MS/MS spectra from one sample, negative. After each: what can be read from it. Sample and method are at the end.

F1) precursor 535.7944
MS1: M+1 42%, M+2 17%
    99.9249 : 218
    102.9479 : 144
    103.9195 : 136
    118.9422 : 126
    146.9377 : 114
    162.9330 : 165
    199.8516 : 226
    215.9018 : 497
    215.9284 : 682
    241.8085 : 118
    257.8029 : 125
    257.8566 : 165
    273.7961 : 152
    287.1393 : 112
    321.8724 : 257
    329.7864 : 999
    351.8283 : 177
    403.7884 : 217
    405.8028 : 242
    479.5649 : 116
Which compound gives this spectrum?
Reads as inorganic or metal-containing ion. Estimated probability 0.80. Eluted at 15.9 min.

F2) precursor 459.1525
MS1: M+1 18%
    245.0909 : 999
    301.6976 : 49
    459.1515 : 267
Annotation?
Ranked ion formulas (unconfirmed): C21H23N4O8-, score 0.23. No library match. Eluted at 15.7 min.

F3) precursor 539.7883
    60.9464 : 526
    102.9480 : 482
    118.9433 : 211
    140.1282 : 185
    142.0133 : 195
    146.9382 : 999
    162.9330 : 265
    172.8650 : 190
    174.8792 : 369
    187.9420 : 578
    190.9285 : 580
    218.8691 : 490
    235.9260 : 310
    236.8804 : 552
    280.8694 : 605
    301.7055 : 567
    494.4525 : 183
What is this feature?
Reads as inorganic or metal-containing ion. Estimated probability 0.80. Eluted at 15.6 min.

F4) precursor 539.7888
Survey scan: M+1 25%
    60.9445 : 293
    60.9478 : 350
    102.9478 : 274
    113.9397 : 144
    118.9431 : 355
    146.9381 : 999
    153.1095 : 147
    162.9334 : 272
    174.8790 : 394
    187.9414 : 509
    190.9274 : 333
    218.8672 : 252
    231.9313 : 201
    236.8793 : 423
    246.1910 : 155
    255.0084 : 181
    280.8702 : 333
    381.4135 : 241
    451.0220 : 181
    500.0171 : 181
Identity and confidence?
Reads as inorganic or metal-containing ion. Estimated probability 0.80. Eluted at 15.3 min.

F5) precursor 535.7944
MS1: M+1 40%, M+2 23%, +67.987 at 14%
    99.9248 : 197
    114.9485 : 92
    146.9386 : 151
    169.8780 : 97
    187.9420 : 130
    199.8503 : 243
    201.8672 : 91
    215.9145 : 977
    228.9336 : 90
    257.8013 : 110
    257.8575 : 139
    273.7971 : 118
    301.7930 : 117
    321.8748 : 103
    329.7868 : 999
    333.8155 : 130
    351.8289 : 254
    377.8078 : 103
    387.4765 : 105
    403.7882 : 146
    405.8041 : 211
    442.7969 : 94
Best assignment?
Reads as inorganic or metal-containing ion. Estimated probability 0.80. Eluted at 15.6 min.

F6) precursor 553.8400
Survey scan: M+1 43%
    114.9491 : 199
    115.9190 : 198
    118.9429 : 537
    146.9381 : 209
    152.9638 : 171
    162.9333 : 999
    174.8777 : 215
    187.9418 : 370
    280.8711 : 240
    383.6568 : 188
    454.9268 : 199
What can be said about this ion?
Reads as inorganic or metal-containing ion. Estimated probability 0.65. Eluted at 16.2 min.

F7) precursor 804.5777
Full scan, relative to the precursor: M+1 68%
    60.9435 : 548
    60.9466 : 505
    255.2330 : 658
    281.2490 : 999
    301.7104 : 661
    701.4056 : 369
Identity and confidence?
Likely formula C42H82NO8P ([M+HCOO]-, ion C43H83NO10P-). Much of the strong signal is not assigned to this ion. Eluted at 15.4 min.

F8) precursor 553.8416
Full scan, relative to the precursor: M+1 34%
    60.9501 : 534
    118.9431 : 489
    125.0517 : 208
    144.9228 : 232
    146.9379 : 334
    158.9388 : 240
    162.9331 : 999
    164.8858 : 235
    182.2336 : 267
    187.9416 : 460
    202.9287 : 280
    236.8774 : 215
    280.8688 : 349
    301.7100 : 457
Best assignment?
Reads as inorganic or metal-containing ion. Estimated probability 0.80. Eluted at 15.8 min.

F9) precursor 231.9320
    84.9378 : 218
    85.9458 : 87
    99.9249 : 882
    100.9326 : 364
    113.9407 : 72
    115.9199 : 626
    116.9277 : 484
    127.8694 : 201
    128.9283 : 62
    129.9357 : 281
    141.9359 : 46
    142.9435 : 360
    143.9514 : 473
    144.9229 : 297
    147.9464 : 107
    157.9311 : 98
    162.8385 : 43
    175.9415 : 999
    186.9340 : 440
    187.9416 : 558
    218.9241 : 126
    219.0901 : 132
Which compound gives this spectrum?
Reads as inorganic or metal-containing ion. Estimated probability 0.80. Eluted at 15.6 min.

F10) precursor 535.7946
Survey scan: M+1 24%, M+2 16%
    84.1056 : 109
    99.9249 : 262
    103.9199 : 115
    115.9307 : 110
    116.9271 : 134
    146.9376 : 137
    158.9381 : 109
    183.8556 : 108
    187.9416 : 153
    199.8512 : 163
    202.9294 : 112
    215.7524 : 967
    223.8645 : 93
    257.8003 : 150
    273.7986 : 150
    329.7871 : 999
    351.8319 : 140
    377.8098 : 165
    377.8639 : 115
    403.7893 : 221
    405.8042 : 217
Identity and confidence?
Reads as inorganic or metal-containing ion. Estimated probability 0.65. Eluted at 16.1 min.

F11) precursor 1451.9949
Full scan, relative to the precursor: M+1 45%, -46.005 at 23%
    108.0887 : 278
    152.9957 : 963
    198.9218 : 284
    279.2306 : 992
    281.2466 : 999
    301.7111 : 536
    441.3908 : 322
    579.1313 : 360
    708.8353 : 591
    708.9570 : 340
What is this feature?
Tentative composition C81H145O17P2-. A better scan would help confirm this. Eluted at 15.8 min.

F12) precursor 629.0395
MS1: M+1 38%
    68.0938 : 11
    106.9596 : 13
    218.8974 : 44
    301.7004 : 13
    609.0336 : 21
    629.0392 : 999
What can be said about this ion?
Reads as inorganic or metal-containing ion. Estimated probability 0.65. Eluted at 15.3 min.

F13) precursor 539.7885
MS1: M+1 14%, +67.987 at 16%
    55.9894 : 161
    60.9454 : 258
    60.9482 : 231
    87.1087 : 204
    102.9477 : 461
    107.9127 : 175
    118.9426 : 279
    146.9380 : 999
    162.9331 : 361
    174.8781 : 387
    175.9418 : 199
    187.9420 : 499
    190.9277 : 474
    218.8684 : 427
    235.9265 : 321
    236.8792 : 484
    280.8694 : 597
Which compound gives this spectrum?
Reads as inorganic or metal-containing ion. Estimated probability 0.80. Eluted at 15.8 min.

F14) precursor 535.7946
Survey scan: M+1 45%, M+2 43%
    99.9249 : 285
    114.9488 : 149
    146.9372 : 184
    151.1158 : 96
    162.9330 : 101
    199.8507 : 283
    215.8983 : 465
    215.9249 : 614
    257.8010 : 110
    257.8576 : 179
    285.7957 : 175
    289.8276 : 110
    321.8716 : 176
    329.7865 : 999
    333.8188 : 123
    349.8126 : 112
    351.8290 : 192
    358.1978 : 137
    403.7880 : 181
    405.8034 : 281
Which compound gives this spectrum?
Reads as inorganic or metal-containing ion. Estimated probability 0.80. Eluted at 15.2 min.

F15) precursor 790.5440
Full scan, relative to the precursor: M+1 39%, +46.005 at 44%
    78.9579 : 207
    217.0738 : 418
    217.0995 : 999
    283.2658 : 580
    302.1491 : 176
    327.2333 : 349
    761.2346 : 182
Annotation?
Tentative composition C45H77NO8P-. A better scan would help confirm this. Eluted at 15.2 min.

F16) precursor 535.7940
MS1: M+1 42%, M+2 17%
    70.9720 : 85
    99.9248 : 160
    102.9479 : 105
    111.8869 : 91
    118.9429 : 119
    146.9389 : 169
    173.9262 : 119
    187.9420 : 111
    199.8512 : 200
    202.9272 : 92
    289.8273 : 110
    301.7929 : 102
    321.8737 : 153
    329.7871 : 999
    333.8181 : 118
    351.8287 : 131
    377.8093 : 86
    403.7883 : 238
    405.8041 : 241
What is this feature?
Reads as inorganic or metal-containing ion. Estimated probability 0.80. Eluted at 15.8 min.

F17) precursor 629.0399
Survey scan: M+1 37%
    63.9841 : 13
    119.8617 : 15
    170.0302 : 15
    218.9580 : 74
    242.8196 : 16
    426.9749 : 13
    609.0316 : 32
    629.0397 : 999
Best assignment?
Reads as inorganic or metal-containing ion. Estimated probability 0.65. Eluted at 16.2 min.

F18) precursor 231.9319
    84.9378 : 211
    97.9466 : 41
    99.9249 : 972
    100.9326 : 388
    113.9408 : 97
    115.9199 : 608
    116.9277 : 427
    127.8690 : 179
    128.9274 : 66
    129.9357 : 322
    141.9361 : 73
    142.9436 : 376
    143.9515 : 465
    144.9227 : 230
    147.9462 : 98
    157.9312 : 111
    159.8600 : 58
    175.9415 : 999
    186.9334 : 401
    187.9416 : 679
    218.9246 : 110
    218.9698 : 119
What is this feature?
Reads as inorganic or metal-containing ion. Estimated probability 0.80. Eluted at 15.4 min.

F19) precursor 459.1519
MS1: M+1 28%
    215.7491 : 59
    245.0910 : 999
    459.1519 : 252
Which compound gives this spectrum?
Ranked ion formulas (unconfirmed): C21H23N4O8-, score 0.17. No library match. Eluted at 15.5 min.

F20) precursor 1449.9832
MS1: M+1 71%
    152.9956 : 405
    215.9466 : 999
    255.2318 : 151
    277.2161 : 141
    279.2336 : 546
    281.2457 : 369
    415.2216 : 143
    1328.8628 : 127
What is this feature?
Fragment formulas: 279.2336 C18H31O2-, 152.9956 C3H6O5P-. Likely formula C81H144O17P2 ([M-H]-, ion C81H143O17P2-). Likely class: Glycerophospholipids. Estimated probability 0.73. Eluted at 15.4 min.

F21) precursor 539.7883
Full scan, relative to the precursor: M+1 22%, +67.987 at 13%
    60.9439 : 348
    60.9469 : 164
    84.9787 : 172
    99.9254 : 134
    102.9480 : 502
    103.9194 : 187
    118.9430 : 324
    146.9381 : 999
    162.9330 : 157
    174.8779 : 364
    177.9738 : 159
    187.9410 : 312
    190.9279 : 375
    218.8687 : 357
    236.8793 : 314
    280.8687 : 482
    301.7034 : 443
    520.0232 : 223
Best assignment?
Reads as inorganic or metal-containing ion. Estimated probability 0.80. Eluted at 16.0 min.

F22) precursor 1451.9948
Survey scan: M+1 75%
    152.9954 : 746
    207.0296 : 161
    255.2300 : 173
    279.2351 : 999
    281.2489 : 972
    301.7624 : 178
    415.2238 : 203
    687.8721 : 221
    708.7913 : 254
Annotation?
Tentative composition C81H145O17P2-. Estimated probability 0.73. Eluted at 15.3 min.

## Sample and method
Source: Danio rerio
Instrument: Thermo Q Exactive HF-X Orbitrap
Run details: time: 4 weeks; genotype: wild type; material: muscle; method: reversed phase C18, positive/negative switching, lipidomics; chromatography: Reversed phase; ACQUITY UPLC BEH C18 (100 x 2.1mm,1.7um)
Project: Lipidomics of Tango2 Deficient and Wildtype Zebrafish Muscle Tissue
